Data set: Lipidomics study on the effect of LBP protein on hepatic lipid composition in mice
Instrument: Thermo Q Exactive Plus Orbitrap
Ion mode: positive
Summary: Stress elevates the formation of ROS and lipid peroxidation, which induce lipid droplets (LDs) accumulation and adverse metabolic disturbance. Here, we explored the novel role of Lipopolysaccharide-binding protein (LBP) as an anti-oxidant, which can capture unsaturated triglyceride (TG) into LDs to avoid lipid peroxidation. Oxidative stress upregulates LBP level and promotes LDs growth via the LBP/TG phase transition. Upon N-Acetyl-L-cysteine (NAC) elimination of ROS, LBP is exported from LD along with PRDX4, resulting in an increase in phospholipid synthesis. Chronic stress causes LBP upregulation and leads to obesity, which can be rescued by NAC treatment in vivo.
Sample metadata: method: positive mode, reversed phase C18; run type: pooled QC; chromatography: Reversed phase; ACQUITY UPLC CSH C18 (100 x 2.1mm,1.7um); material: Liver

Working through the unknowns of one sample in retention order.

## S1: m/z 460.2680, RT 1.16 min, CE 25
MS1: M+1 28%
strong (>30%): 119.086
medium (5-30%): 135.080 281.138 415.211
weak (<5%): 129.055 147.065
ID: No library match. Candidate ion formulas, none certain: C26H38NO6+, score 0.88. Under C26H38NO6+: fragment formulas: 415.211 C24H31O6+, 135.080 C9H11O+, 119.086 C9H11+.

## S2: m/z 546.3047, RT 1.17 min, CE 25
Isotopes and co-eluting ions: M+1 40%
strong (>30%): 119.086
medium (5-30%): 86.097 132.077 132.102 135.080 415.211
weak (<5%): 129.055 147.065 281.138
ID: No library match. No formula scored well. Fragments with one fitting formula: 119.086 C9H11+, 86.097 C5H12N+.

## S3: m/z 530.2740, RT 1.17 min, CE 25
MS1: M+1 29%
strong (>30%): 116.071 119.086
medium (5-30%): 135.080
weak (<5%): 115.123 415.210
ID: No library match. No formula scored well. Fragments with one fitting formula: 119.086 C9H11+, 116.071 C5H10NO2+.

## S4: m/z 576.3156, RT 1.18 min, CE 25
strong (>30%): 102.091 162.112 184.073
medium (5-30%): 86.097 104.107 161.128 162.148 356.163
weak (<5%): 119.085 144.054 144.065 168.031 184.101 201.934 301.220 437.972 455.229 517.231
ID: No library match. No formula scored well. Fragments with one fitting formula: 104.107 C5H14NO+, 102.091 C5H12NO+, 86.097 C5H12N+. The spectrum may be mixed.

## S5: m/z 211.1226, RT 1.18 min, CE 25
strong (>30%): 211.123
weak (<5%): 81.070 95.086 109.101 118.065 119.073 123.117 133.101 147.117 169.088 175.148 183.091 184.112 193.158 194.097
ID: C14H15N2+; most likely C14H14N2 as [M+H]+. No structure assigned. Confidence 0.82.
Candidates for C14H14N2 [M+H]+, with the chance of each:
- 16% 4-[(E)-2-(4-aminophenyl)ethenyl]aniline, Nc1ccc(C=Cc2ccc(N)cc2)cc1
- 5% 4-(ethylideneamino)-N-phenylaniline, CC=Nc1ccc(Nc2ccccc2)cc1
- 79% none of these
Fragment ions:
- 211.123 C14H15N2+ (precursor)
- 194.097 C14H12N+ (loss of NH3)
- 184.112 C13H14N+ (loss of HCN)
- 183.091 C12H11N2+ (loss of C2H4)
- 133.101 C10H13+ (loss of C4H2N2)
- 119.073 C8H9N+•
- 118.065 C8H8N+ (loss of C6H7N)
- 95.086 C7H11+
- 81.070 C6H9+

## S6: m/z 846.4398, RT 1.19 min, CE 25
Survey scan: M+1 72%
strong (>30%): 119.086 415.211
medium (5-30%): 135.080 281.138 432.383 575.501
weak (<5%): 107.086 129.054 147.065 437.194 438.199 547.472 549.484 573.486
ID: Ion formula probably C48H64NO12+. This ion alone may not settle the call. Confidence 0.71.
Fragment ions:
- 432.383 C28H50NO2+
- 281.138 C15H21O5+
- 135.080 C9H11O+
- 119.086 C9H11+

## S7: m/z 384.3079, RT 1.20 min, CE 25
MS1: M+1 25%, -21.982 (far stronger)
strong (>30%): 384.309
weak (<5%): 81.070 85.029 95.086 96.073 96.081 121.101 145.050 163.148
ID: C20H43NNaO4+; most likely C20H43NO4 as [M+Na]+. No structure assigned. Likely class: Organonitrogen compounds. This ion alone may not settle the call. Confidence 0.81.
Fragment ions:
- 384.309 C20H43NNaO4+ (precursor)
- 163.148 C12H19+
- 121.101 C9H13+
- 96.081 C6H10N+
- 95.086 C7H11+
- 85.029 C4H5O2+
- 81.070 C6H9+

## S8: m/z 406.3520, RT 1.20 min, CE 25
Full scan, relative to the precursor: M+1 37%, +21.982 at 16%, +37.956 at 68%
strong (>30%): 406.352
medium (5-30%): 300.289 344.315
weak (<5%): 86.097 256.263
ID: Ion formula C22H48NO5+; adduct and structure open.

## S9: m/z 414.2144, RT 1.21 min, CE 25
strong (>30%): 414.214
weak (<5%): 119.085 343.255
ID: [M+K]+ of C21H33N3O3, probably CC(C)(C)C(=O)Nc1cc(NC(=O)C(C)(C)C)cc(NC(=O)C(C)(C)C)c1. This ion alone may not settle the call. Confidence 0.71.
Fragment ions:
- 414.214 C21H33KN3O3+ (precursor)
- 119.085 C9H11+

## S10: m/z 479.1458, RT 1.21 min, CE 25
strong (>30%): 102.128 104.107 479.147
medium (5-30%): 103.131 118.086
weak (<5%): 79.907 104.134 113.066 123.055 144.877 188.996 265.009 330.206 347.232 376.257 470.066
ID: Ion formula probably C25H28KO7+. This ion alone may not settle the call. Much of the strong signal is not assigned to this ion.

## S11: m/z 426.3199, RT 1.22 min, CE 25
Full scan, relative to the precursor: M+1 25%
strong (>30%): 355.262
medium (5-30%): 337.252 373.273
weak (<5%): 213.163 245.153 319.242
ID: Tentatively cholic acid, CC(CCC(=O)O)C1CCC2C3C(O)CC4CC(O)CCC4(C)C3CC(O)C12C (C24H40O5, [M+NH4]+).

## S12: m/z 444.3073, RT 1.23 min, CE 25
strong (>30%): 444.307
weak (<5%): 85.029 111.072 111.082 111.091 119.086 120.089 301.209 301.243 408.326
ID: Ion formula C22H47KNO5+; adduct and structure open. This ion alone may not settle the call.

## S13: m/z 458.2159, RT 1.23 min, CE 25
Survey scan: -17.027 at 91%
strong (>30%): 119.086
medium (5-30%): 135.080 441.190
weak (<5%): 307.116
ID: Ion formula probably C25H32NO7+. Confidence 0.74.
Fragment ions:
- 441.190 C25H29O7+ (loss of NH3)
- 135.080 C9H11O+
- 119.086 C9H11+

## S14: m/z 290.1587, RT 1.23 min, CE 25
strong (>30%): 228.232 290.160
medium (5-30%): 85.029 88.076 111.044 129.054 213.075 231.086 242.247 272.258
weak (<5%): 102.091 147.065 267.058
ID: Ion formula C13H24NO6+; adduct and structure open. The spectrum may be mixed.

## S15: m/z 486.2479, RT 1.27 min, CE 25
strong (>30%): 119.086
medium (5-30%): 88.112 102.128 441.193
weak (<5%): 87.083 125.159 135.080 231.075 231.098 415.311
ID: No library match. Candidate ion formulas, none certain: C27H36NO7+, score 0.83. Under C27H36NO7+: main product ions: 441.193 C25H29O7+, 119.086 C9H11+. Mass differences fit C2H7N to 441.193.

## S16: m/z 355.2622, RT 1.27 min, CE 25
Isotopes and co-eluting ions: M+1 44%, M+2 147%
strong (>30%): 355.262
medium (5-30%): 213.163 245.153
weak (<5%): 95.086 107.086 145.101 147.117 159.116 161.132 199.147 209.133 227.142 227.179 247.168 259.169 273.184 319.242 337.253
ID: C24H35O2+; most likely C24H38O4 as [M+H-2H2O]+. No structure assigned. Likely class: Steroids and steroid derivatives. Confidence 0.86.
Candidates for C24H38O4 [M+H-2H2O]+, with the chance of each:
- 14% Apocholic acid, CC(CCC(=O)O)C1CCC2=C3CCC4CC(O)CCC4(C)C3CC(O)C21C
- 8% CC(CCC(=O)O)C1CCC2C3C(O)CC4CCC=CC4(C)C3CC(O)C12C
- 78% none of these
Fragment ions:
- 355.262 C24H35O2+ (precursor)
- 337.253 C24H33O+ (loss of H2O)
- 319.242 C24H31+ (loss of 2 H2O)
- 245.153 C16H21O2+
- 209.133 C16H17+
- 161.132 C12H17+
- 159.116 C12H15+
- 147.117 C11H15+
- 145.101 C11H13+
- 107.086 C8H11+
- 95.086 C7H11+

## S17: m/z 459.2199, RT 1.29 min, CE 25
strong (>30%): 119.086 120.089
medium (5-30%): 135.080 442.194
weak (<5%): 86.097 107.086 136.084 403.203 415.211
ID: Ion formula probably C25H32NO7+. What was isolated is the M+1 isotope of that ion. Confidence 0.73. The spectrum may be mixed.

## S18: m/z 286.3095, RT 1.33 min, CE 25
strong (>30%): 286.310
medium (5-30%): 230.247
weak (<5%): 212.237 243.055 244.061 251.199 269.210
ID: Ion formula probably C18H40NO+. Confidence 0.65.
Fragment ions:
- 286.310 C18H40NO+ (precursor)
- 230.247 C14H32NO+ (loss of C4H8)
- 212.237 C14H30N+ (loss of C4H10O)

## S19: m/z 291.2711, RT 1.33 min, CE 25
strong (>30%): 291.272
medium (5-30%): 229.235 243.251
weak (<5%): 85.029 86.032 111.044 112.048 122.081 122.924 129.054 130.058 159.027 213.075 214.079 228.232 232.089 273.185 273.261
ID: Ion formula probably C16H36NO3+. What was isolated is the M+1 isotope of that ion.

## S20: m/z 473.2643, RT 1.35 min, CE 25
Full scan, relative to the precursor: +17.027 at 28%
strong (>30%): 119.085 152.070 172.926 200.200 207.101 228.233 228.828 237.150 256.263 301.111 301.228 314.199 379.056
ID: Ion formula probably C26H37N2O6+. This ion alone may not settle the call.

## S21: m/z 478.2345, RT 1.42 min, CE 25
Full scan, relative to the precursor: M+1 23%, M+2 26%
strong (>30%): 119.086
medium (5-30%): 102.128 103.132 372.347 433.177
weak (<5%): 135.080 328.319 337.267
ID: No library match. No formula scored well. Fragments with one fitting formula: 119.086 C9H11+, 102.128 C6H16N+.

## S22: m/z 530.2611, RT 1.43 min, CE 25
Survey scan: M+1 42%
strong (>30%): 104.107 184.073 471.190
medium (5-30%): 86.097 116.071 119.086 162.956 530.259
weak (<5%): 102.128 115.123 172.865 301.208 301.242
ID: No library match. No formula scored well. Mass differences fit C3H9N to 471.190. Fragments with one fitting formula: 119.086 C9H11+, 116.071 C5H10NO2+, 104.107 C5H14NO+, 86.097 C5H12N+.

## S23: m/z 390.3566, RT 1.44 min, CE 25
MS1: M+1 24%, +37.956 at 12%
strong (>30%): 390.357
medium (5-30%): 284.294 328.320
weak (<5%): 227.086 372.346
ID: Ion formula C22H48NO4+; adduct and structure open. A better scan would help confirm this.

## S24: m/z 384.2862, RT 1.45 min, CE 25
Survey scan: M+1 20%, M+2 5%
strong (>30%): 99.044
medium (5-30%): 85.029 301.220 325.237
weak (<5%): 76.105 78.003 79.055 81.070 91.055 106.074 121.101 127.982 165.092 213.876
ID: [M+K]+ of C20H43NO3; a weak lead is 2-[2-(2-hydroxyethoxy)ethyl-tetradecylamino]ethanol, CCCCCCCCCCCCCCN(CCO)CCOCCO or something close to it. Likely class: Organonitrogen compounds. This ion alone may not settle the call. Confidence 0.59.
Fragment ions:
- 121.101 C9H13+
- 99.044 C5H7O2+
- 91.055 C7H7+
- 85.029 C4H5O2+
- 81.070 C6H9+

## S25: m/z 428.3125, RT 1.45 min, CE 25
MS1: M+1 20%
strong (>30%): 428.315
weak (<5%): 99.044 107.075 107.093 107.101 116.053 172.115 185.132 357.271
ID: Ion formula probably C22H47KNO4+. This ion alone may not settle the call.
